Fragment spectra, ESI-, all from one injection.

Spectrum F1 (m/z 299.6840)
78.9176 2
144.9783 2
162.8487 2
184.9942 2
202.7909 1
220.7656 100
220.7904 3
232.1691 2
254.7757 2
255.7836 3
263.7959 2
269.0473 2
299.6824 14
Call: Reads as inorganic or metal-containing ion. (p = 0.65). It comes off at 274 s. Energy setting: 30.

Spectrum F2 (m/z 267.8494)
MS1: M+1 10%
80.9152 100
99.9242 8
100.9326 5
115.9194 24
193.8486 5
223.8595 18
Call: Reads as inorganic or metal-containing ion. (p = 0.80). It comes off at 273 s. Energy setting: 30.

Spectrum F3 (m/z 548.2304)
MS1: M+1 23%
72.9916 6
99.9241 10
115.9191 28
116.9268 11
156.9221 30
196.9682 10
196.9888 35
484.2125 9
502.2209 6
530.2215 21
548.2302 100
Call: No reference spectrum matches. No confident formula. Mass differences fit CH2O2 to 502.2209, CH2O2 + H2O to 484.2125. It comes off at 293 s. Energy setting: 30.

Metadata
Organism or sample type: Homo sapiens
Mass spectrometer: Thermo Q Exactive Plus Orbitrap
Preparation in this study: 20 uL jejunum supernatant, biphasic liquid-liquid extraction; HILIC and CSH LC-MS/MS in positive and negative modes on Q Exactive Plus; MS-DIAL processing.
Method: HILIC, negative mode
Time: time point 20
Material: jejunum lumen supernatant
Run details: factor: Time point 20
Study: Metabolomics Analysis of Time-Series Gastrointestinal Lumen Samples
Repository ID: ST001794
